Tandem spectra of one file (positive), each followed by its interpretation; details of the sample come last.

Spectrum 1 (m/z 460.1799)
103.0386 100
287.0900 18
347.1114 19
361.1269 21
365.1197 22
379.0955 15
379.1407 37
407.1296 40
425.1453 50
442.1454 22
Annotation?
By mass alone: 103.0386 C4H7O3+. It comes off at 236 s.

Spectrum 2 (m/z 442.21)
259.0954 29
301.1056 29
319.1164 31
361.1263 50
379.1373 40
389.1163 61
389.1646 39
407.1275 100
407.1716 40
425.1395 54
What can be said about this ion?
Likely calcium adduct ion: CaC17H39N2O6Cl+. (p = 0.62). It comes off at 248 s.

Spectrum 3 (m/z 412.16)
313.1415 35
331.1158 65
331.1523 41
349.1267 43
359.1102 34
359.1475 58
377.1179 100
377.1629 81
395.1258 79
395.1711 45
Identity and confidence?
Not annotated. It comes off at 232 s.

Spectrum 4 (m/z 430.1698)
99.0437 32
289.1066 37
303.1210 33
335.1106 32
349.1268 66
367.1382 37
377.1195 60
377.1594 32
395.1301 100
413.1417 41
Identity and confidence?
By mass alone: 99.0437 C5H7O2+. It comes off at 236 s.

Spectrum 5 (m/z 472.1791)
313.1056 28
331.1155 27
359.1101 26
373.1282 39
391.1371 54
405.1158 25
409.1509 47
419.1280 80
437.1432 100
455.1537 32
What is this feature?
No confident match or formula. It comes off at 237 s.

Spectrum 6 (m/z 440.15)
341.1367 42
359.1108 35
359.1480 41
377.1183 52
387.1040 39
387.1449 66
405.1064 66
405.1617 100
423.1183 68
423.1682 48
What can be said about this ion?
Not annotated. It comes off at 211 s.

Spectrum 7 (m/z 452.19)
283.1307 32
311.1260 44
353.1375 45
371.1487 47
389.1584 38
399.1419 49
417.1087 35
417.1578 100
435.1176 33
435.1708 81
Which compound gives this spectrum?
Not annotated. It comes off at 254 s.

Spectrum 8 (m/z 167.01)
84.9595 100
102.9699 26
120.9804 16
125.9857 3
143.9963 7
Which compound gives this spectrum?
Likely calcium adduct ion: CaC3H8N2O2Na+. (p = 0.86). It comes off at 238 s.

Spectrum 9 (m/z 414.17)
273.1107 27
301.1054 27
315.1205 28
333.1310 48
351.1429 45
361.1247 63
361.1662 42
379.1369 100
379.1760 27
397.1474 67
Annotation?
Reads as metal adduct ion. This scan alone may not settle the call. (p = 0.61). It comes off at 256 s.

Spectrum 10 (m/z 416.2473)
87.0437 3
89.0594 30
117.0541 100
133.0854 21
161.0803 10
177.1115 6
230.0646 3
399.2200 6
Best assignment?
By mass alone: 161.0803 C7H13O4+, 133.0854 C6H13O3+, 117.0541 C5H9O3+, 89.0594 C4H9O2+. It comes off at 257 s.

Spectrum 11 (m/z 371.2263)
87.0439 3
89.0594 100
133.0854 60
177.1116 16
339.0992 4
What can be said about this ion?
By mass alone: 133.0854 C6H13O3+, 89.0594 C4H9O2+. It comes off at 214 s.

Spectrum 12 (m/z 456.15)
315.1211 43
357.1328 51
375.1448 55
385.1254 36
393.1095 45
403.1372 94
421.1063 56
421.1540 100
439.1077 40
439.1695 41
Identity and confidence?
Unassigned. It comes off at 233 s.

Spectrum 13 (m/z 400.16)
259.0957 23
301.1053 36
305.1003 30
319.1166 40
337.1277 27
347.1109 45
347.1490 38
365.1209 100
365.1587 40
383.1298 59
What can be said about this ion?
Unknown. It comes off at 220 s.

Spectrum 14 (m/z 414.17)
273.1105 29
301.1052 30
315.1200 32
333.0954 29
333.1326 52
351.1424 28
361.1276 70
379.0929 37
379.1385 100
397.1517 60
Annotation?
No annotation. It comes off at 216 s.

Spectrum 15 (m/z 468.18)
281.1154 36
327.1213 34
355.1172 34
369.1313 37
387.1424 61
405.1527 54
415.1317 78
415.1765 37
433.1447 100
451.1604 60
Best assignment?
Unassigned. It comes off at 258 s.

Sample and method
Source given for the study: environmental samples
Mass spectrometer: Q Exactive
Sample metadata: extract: solid phase extraction (PPL), methanol; setting: Amazon rain-forest soil; material: soil dissolved organic matter; method: C18 reverse phase, positive mode, Q Exactive
Study: Soil DOM
